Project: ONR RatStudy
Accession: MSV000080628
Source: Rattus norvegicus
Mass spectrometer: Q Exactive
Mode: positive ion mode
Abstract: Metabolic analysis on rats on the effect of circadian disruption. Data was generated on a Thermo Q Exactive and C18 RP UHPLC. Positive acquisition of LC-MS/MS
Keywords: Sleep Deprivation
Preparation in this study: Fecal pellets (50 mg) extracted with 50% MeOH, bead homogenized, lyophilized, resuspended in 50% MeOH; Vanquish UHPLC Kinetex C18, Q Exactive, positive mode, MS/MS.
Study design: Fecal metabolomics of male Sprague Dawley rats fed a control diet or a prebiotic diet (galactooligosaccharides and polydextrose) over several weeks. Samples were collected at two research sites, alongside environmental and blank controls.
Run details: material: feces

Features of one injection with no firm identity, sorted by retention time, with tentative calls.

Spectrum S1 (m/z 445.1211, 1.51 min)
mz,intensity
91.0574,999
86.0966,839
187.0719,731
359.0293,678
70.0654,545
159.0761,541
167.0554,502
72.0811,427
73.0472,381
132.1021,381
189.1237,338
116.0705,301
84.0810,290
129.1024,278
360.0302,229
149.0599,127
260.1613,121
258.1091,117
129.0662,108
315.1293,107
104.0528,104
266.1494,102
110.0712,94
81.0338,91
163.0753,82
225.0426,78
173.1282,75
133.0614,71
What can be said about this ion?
[M+K]+ of C20H26N2O5S; a weak lead is alacepril, CC(=O)SCC(C)C(=O)N1CCCC1C(=O)NC(Cc1ccccc1)C(=O)O or something close to it. This scan alone may not settle the call.
Candidates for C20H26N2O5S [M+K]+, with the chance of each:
  alacepril, CC(=O)SCC(C)C(=O)N1CCCC1C(=O)NC(Cc1ccccc1)C(=O)O (0.52)
  none of these (0.48)
Peak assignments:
  70.0654 = C4H8N+
  72.0811 = C4H10N+
  81.0338 = C5H5O+
  84.0810 = C5H10N+
  86.0966 = C5H12N+
  91.0574 = C4H11S+
  104.0528 = C4H10NS+
  116.0705 = C5H10NO2+
  129.0662 = C5H9N2O2+
  129.1024 = C6H13N2O+
  132.1021 = C6H14NO2+
  133.0614 = C4H9N2O3+
  149.0599 = C9H9O2+
  159.0761 = C6H11N2O3+
  163.0753 = C10H11O2+
  173.1282 = C8H17N2O2+
  189.1237 = C8H17N2O3+
  225.0426 = C11H10KN2O+
  258.1091 = C10H21KNO4+
  315.1293 = C16H24KN2S+

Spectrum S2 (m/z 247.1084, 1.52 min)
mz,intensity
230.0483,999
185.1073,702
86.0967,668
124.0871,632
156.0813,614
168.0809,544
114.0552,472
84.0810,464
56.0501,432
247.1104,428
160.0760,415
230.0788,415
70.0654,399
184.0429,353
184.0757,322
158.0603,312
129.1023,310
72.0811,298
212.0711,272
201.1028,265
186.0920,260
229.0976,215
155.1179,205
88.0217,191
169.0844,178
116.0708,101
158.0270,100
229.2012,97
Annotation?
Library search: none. No formula scored well. Precursor loses H2O to 229.0976, H2O + NH3 to 212.0711, CH2O2 to 201.1028. Fragments with one fitting formula: 156.0813 C11H10N+, 114.0552 C5H8NO2+, 84.0810 C5H10N+, 72.0811 C4H10N+, 70.0654 C4H8N+, 56.0501 C3H6N+. Possible markers: 84.0810 (lysine or pipecolate immonium), 70.0654 (proline immonium).

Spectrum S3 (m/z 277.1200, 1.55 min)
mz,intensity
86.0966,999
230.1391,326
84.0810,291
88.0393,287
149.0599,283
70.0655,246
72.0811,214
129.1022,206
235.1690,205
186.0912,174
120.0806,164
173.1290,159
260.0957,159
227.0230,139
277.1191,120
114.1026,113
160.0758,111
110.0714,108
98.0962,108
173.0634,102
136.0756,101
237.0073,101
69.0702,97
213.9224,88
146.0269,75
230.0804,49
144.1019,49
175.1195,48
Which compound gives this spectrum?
Probably not a sample metabolite as such: calcium adduct ion, CaC10H23NO5+.

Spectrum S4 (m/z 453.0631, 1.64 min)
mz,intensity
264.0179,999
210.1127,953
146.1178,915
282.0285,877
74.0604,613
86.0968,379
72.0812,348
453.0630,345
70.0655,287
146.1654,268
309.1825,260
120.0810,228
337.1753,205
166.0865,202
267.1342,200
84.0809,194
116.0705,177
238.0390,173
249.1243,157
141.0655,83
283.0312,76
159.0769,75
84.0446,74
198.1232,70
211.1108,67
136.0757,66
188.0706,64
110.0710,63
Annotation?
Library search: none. Ranked ion formulas (unconfirmed): C15H21N2O10S2+ (87% of fragment height); C13H18N4O12P+ (83% of fragment height). Fragments with one fitting formula: 146.1654 C7H20N3+, 141.0655 C6H9N2O2+, 120.0810 C8H10N+, 116.0705 C5H10NO2+, 86.0968 C5H12N+, 84.0809 C5H10N+, 84.0446 C4H6NO+, 74.0604 C3H8NO+, 72.0812 C4H10N+, 70.0655 C4H8N+. Possible markers: 120.0810 (phenylalanine immonium), 86.0968 (leucine or isoleucine immonium), 84.0809 (lysine or pipecolate immonium).

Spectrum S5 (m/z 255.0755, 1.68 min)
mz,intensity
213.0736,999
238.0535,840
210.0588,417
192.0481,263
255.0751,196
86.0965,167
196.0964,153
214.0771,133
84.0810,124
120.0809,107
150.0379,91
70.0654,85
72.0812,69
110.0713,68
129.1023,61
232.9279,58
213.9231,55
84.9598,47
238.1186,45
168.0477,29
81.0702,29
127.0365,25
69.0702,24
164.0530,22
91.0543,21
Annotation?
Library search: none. No formula scored well. Fragments with one fitting formula: 120.0809 C8H10N+, 86.0965 C5H12N+, 84.0810 C5H10N+, 72.0812 C4H10N+, 70.0654 C4H8N+. Possible markers: 86.0965 (leucine or isoleucine immonium).

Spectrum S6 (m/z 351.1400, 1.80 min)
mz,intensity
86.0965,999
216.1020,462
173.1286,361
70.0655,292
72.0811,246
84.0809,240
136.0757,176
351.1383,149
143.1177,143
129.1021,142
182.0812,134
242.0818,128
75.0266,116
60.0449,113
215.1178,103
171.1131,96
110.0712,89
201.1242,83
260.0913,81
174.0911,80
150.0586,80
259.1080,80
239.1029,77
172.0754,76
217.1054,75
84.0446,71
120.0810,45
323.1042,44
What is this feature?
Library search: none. No formula scored well. Fragments with one fitting formula: 86.0965 C5H12N+, 84.0809 C5H10N+, 84.0446 C4H6NO+, 72.0811 C4H10N+, 70.0655 C4H8N+, 60.0449 C2H6NO+. Possible markers: 86.0965 (leucine or isoleucine immonium), 84.0809 (lysine or pipecolate immonium), 70.0655 (proline immonium).

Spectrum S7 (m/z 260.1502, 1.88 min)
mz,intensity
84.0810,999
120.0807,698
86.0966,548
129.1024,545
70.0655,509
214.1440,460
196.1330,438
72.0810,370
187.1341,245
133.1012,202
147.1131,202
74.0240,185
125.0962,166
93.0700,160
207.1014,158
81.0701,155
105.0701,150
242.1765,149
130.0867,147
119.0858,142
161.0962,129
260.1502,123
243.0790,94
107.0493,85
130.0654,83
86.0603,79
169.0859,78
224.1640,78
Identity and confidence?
Tentative composition C12H22NO5+.
Peak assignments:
  70.0655 = C4H8N+
  72.0810 = C4H10N+
  74.0240 = C2H4NO2+
  81.0701 = C6H9+
  84.0810 = C5H10N+
  86.0603 = C4H8NO+
  86.0966 = C5H12N+
  93.0700 = C7H9+
  105.0701 = C8H9+
  107.0493 = C7H7O+
  119.0858 = C9H11+
  120.0807 = C8H10N+
  125.0962 = C8H13O+
  130.0654 = C9H8N+
  130.0867 = C6H12NO2+
  133.1012 = C10H13+
  161.0962 = C11H13O+
  169.0859 = C9H13O3+
  187.1341 = C10H19O3+
  196.1330 = C11H18NO2+
  207.1014 = C12H15O3+
  214.1440 = C11H20NO3+
  260.1502 = precursor

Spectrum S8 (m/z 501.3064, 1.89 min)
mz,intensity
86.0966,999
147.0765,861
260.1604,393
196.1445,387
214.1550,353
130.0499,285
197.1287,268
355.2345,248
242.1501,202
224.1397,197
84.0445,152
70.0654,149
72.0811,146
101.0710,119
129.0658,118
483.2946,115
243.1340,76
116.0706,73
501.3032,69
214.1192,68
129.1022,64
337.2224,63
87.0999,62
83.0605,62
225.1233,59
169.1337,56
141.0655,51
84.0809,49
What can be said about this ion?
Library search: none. Ranked ion formulas (unconfirmed): C27H41N4O5+ (100% of fragment height). Precursor loses H2O to 483.2946. Fragments with one fitting formula: 141.0655 C6H9N2O2+, 130.0499 C5H8NO3+, 116.0706 C5H10NO2+, 101.0710 C4H9N2O+, 86.0966 C5H12N+, 84.0445 C4H6NO+, 83.0605 C4H7N2+, 72.0811 C4H10N+, 70.0654 C4H8N+. Possible markers: 86.0966 (leucine or isoleucine immonium), 84.0445 (glutamate or glutamine fragment).
